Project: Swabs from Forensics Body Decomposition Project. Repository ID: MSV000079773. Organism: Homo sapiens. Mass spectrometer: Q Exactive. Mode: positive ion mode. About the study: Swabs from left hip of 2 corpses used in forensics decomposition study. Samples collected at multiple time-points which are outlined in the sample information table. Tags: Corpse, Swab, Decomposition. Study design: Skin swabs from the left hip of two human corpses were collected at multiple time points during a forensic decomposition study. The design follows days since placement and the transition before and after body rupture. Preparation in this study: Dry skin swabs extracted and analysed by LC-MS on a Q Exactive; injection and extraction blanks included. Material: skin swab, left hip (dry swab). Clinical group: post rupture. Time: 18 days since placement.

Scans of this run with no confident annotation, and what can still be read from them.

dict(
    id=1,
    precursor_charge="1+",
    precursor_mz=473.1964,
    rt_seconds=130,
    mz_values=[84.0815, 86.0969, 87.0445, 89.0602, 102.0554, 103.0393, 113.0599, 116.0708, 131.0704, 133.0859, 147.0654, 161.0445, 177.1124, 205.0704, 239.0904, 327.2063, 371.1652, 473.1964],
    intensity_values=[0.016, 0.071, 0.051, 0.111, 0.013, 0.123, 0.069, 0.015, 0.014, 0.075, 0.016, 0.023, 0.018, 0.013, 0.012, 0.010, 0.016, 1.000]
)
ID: Small ions: 131.0704 C6H11O3+, 116.0708 C5H10NO2+, 113.0599 C6H9O2+, 103.0393 C4H7O3+, 102.0554 C4H8NO2+, 89.0602 C4H9O2+, 87.0445 C4H7O2+, 86.0969 C5H12N+, 84.0815 C5H10N+. Formula: undetermined. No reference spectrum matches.

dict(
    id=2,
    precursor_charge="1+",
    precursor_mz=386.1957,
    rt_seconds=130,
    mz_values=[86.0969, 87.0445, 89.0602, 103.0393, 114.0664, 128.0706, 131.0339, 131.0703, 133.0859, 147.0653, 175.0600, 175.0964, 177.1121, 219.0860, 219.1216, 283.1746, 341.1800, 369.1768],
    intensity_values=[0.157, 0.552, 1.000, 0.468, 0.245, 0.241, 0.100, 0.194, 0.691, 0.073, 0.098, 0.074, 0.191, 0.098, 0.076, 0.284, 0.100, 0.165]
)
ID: Small ions: 128.0706 C6H10NO2+, 114.0664 C4H8N3O+, 103.0393 C4H7O3+, 89.0602 C4H9O2+, 87.0445 C4H7O2+, 86.0969 C5H12N+. Formula: undetermined. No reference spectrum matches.

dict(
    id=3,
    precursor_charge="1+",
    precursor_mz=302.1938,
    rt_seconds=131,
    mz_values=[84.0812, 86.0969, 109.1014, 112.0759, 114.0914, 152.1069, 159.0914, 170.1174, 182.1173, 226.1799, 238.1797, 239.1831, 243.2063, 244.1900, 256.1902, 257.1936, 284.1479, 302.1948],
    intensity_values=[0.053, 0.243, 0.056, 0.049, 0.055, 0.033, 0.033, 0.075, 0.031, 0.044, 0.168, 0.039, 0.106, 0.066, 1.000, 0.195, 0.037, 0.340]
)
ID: Precursor loses CH2O2 to 256.1902, CH2O2 + H2O to 238.1797. Small ions: 109.1014 C8H13+, 86.0969 C5H12N+, 84.0812 C5H10N+. Formula: undetermined. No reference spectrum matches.

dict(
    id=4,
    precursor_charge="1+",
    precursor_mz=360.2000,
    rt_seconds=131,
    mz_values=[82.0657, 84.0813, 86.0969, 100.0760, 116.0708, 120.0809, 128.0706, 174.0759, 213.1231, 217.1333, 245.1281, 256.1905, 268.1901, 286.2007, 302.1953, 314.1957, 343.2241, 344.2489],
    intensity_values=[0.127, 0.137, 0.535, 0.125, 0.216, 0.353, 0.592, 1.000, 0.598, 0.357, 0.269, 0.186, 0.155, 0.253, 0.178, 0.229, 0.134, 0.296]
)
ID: Precursor loses CH2O2 to 314.1957, C2H2O3 to 286.2007. Small ions: 120.0809 C8H10N+, 116.0708 C5H10NO2+, 100.0760 C5H10NO+, 86.0969 C5H12N+, 84.0813 C5H10N+, 82.0657 C5H8N+. Formula: undetermined. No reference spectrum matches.

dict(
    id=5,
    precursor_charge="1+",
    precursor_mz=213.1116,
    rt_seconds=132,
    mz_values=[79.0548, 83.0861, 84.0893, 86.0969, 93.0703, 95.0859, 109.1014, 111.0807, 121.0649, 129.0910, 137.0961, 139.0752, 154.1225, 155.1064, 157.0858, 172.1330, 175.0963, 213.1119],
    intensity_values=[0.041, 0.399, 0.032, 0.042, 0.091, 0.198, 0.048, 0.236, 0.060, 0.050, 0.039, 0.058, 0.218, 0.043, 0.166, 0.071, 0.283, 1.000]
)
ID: Small ions: 121.0649 C8H9O+, 111.0807 C7H11O+, 109.1014 C8H13+, 95.0859 C7H11+, 93.0703 C7H9+, 83.0861 C6H11+, 79.0548 C6H7+. Formula: undetermined. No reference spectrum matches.

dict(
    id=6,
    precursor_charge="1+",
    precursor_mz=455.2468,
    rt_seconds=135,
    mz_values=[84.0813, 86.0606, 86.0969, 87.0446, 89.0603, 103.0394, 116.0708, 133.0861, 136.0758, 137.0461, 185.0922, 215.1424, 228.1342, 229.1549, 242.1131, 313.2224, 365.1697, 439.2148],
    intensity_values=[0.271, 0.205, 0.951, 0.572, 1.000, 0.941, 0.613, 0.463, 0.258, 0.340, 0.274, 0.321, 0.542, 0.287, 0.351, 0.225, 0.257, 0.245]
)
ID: Small ions: 137.0461 C5H5N4O+, 136.0758 C8H10NO+, 133.0861 C6H13O3+, 116.0708 C5H10NO2+, 103.0394 C4H7O3+, 89.0603 C4H9O2+, 87.0446 C4H7O2+, 86.0969 C5H12N+, 86.0606 C4H8NO+, 84.0813 C5H10N+. Formula: undetermined. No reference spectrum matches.

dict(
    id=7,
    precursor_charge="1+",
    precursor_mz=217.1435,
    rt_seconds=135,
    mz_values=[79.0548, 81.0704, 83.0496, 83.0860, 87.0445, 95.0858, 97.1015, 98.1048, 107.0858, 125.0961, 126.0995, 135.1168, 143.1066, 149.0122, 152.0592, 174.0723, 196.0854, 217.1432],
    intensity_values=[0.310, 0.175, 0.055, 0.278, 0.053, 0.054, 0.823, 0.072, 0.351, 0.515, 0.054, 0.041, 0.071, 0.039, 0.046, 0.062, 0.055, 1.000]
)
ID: A weak lead: MG 8:0;O, C11H22O5, [M+H-H2O]+.
Fragment ions: 79.0548 C6H7+; 81.0704 C6H9+; 83.0496 C5H7O+; 83.0860 C6H11+; 87.0445 C4H7O2+; 95.0858 C7H11+; 97.1015 C7H13+; 107.0858 C8H11+; 125.0961 C8H13O+ loss of C3H8O3; 135.1168 C10H15+ loss of CH6O4; 143.1066 C8H15O2+ loss of C3H6O2; 217.1432 precursor

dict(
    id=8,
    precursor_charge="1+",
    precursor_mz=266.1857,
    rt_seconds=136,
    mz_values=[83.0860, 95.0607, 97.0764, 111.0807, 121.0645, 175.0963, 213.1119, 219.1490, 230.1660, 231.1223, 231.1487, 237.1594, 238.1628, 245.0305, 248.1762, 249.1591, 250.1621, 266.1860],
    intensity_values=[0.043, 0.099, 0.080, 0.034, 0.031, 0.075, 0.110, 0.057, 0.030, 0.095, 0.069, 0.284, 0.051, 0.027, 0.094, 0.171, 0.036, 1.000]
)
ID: Precursor loses NH3 to 249.1591, H2O to 248.1762, H2O + NH3 to 231.1487, 2 H2O to 230.1660. Small ions: 111.0807 C7H11O+, 97.0764 C5H9N2+, 95.0607 C5H7N2+, 83.0860 C6H11+. Formula: undetermined. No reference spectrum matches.

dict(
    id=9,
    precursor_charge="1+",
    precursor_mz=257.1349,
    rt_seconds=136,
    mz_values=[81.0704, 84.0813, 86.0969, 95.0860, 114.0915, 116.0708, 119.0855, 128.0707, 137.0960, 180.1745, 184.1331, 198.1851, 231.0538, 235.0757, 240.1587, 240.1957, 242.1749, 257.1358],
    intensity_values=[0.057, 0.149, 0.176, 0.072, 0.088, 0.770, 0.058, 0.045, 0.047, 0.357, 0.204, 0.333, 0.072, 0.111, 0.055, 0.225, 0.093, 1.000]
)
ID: Small ions: 119.0855 C9H11+, 95.0860 C7H11+, 81.0704 C6H9+. Formula: undetermined. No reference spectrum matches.

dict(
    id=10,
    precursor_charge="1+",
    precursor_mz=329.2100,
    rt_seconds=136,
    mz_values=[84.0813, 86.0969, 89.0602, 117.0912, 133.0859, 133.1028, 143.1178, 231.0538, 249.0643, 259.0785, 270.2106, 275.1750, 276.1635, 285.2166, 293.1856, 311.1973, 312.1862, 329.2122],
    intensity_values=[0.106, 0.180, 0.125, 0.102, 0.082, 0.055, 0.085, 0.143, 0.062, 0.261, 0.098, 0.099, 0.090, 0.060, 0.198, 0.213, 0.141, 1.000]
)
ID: Small ions: 117.0912 C6H13O2+, 89.0602 C4H9O2+, 86.0969 C5H12N+, 84.0813 C5H10N+. Formula: undetermined. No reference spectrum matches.

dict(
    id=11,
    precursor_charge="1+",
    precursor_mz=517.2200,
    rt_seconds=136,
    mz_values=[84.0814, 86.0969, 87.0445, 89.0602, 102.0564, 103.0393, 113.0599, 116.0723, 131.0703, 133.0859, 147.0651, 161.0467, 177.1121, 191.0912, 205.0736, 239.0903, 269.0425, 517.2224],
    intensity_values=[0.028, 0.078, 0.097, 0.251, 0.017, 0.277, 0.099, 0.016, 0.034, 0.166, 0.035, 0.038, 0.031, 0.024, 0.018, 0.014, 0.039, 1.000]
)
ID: Small ions: 131.0703 C6H11O3+, 113.0599 C6H9O2+, 103.0393 C4H7O3+, 89.0602 C4H9O2+, 87.0445 C4H7O2+, 86.0969 C5H12N+, 84.0814 C5H10N+. Formula: undetermined. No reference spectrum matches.

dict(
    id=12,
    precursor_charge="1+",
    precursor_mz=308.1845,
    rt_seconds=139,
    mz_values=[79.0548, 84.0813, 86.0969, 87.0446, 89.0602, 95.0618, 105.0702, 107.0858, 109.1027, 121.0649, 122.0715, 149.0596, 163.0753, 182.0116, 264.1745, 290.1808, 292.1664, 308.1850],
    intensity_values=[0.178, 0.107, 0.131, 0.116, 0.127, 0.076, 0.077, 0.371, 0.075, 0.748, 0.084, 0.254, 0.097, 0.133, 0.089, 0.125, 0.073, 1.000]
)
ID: C17H26NO4+; most likely C17H25NO4 as [M+H]+. No structure assigned.
Fragment ions: 79.0548 C6H7+; 84.0813 C5H10N+; 86.0969 C5H12N+; 87.0446 C4H7O2+; 105.0702 C8H9+; 107.0858 C8H11+; 121.0649 C8H9O+; 149.0596 C9H9O2+; 163.0753 C10H11O2+; 308.1850 precursor

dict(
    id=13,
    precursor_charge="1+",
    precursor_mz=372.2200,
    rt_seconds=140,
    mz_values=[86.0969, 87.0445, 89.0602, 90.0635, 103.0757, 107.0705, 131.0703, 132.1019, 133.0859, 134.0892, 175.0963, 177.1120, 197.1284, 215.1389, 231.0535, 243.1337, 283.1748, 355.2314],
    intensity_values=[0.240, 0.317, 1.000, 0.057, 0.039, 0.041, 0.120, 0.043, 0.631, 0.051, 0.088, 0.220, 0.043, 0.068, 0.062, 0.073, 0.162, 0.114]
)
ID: Ranked ion formulas (unconfirmed): C19H34NO4S+ 0.71. The first would be C19H33NO4S as [M+H]+. Assuming C19H34NO4S+: main product ions: 175.0963 C8H15O4+, 132.1019 C6H14NO2+, 131.0703 C6H11O3+, 107.0705 C4H11O3+, 87.0445 C4H7O2+, 86.0969 C5H12N+. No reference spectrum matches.

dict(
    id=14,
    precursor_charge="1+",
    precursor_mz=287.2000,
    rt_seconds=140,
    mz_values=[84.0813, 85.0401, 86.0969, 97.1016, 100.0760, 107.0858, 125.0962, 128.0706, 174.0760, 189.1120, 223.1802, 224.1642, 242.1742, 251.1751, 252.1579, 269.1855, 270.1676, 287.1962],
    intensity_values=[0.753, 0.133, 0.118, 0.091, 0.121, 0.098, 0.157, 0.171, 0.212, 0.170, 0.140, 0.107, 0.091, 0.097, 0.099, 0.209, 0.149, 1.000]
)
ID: Small ions: 125.0962 C8H13O+, 107.0858 C8H11+, 97.1016 C7H13+, 86.0969 C5H12N+, 85.0401 C3H5N2O+, 84.0813 C5H10N+. Formula: undetermined. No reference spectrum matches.

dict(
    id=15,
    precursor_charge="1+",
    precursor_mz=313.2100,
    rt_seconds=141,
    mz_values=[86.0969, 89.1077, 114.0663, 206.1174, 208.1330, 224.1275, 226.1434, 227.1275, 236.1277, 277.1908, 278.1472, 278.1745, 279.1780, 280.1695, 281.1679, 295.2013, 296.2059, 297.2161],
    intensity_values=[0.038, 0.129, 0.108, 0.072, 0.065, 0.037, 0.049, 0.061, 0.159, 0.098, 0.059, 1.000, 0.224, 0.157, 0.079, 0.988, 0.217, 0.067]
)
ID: Precursor loses H2O to 295.2013, H2O + NH3 to 278.1745. Small ions: 89.1077 C4H13N2+. Formula: undetermined. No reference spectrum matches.

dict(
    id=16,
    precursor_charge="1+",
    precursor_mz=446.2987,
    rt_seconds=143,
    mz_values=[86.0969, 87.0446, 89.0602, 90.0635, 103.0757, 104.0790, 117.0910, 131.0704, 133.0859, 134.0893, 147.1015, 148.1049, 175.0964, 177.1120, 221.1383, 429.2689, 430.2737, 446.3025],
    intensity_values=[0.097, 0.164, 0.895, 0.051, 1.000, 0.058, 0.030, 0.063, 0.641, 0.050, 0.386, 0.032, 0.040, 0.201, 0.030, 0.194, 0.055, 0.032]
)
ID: Small ions: 133.0859 C6H13O3+, 131.0704 C6H11O3+, 103.0757 C5H11O2+, 89.0602 C4H9O2+, 87.0446 C4H7O2+, 86.0969 C5H12N+. Formula: undetermined. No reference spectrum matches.

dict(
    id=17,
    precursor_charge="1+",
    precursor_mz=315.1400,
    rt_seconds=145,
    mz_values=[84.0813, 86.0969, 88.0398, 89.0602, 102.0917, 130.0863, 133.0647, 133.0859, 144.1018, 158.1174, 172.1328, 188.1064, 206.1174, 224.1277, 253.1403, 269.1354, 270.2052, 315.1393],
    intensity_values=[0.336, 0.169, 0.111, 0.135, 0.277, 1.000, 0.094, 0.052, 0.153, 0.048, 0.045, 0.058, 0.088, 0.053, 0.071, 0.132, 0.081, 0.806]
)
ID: Precursor loses CH2O2 to 269.1354. Small ions: 102.0917 C5H12NO+, 89.0602 C4H9O2+, 88.0398 C3H6NO2+, 86.0969 C5H12N+, 84.0813 C5H10N+. Formula: undetermined. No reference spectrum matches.

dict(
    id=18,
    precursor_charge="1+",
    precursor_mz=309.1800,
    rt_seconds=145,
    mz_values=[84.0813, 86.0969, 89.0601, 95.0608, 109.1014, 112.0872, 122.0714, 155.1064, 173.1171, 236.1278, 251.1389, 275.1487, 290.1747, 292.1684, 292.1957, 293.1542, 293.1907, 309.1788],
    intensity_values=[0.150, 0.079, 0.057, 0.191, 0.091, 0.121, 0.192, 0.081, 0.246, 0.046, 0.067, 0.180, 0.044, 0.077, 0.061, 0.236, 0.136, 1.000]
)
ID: Small ions: 122.0714 C6H8N3+, 112.0872 C5H10N3+, 109.1014 C8H13+, 95.0608 C5H7N2+, 89.0601 C4H9O2+, 86.0969 C5H12N+, 84.0813 C5H10N+. Formula: undetermined. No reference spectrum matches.

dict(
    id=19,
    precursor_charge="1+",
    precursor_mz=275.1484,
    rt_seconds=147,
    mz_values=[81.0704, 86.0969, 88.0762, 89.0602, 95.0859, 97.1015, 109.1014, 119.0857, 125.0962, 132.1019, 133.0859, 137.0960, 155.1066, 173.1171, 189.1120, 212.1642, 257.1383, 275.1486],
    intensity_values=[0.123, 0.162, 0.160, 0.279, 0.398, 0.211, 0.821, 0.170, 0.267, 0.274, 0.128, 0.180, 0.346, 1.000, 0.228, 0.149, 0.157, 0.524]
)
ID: Precursor loses H2O to 257.1383, C6H12O6 to 95.0859. Small ions: 125.0962 C8H13O+, 119.0857 C9H11+, 109.1014 C8H13+, 97.1015 C7H13+, 95.0859 C7H11+, 89.0602 C4H9O2+, 88.0762 C4H10NO+, 86.0969 C5H12N+, 81.0704 C6H9+. Formula: undetermined. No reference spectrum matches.

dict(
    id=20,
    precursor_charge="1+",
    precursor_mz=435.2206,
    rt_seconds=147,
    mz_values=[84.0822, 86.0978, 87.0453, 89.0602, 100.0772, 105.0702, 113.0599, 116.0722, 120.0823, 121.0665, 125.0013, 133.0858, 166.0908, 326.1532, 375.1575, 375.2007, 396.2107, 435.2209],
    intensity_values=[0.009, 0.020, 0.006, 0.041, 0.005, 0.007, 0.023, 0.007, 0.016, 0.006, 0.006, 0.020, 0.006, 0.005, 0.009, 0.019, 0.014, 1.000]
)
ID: Precursor loses C2H4O2 to 375.2007. Small ions: 113.0599 C6H9O2+, 105.0702 C8H9+, 89.0602 C4H9O2+. Formula: undetermined. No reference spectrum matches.

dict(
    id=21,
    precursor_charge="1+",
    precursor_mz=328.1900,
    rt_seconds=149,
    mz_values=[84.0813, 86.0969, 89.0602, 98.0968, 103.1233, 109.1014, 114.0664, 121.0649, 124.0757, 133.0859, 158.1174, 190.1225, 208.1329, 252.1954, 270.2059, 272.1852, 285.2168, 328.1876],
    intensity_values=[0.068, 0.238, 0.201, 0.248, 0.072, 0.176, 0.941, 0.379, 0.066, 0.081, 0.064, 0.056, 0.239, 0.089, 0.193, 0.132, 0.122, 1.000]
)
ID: Small ions: 124.0757 C7H10NO+, 121.0649 C8H9O+, 114.0664 C4H8N3O+, 109.1014 C8H13+, 103.1233 C5H15N2+, 98.0968 C6H12N+, 89.0602 C4H9O2+, 86.0969 C5H12N+, 84.0813 C5H10N+. Formula: undetermined. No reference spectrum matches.

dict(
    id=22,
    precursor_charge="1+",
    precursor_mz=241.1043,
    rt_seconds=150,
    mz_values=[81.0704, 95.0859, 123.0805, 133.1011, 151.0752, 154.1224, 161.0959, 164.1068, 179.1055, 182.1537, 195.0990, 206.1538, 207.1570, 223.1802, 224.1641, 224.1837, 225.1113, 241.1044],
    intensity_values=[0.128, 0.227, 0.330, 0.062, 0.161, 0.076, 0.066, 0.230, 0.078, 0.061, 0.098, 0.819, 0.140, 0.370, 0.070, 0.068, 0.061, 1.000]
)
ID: Precursor loses CH2O2 to 195.0990. Small ions: 95.0859 C7H11+, 81.0704 C6H9+. Formula: undetermined. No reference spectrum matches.

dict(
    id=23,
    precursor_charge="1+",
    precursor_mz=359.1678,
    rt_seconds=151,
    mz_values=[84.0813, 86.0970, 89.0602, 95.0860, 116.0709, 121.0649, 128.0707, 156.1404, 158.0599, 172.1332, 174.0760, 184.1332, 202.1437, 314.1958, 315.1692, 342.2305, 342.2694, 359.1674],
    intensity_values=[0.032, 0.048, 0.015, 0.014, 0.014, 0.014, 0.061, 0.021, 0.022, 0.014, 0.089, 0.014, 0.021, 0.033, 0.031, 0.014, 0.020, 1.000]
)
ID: Small ions: 128.0707 C6H10NO2+, 121.0649 C8H9O+, 116.0709 C5H10NO2+, 95.0860 C7H11+, 89.0602 C4H9O2+, 86.0970 C5H12N+, 84.0813 C5H10N+. Formula: undetermined. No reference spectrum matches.

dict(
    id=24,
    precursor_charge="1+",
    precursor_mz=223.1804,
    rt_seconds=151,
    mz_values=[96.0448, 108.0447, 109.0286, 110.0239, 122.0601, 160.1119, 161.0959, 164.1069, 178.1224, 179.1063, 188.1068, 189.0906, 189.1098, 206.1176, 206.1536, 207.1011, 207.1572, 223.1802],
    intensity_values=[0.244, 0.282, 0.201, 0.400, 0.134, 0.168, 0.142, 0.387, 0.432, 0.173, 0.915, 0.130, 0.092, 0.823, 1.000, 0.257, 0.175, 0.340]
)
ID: Ion formula probably C13H23N2O+. Some main peaks are unassigned, so the spectrum may be mixed.

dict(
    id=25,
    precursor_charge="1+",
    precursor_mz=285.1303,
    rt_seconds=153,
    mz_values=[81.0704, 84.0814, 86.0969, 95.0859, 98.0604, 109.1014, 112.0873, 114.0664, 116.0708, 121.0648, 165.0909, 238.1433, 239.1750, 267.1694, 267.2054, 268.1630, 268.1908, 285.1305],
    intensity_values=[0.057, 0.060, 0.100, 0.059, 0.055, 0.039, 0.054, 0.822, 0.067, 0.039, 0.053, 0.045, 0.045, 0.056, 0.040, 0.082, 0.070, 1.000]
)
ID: Small ions: 116.0708 C5H10NO2+, 114.0664 C4H8N3O+, 112.0873 C5H10N3+, 95.0859 C7H11+, 84.0814 C5H10N+, 81.0704 C6H9+. Ranked ion formulas (unconfirmed): C10H17N6O4+ 0.17. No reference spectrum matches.
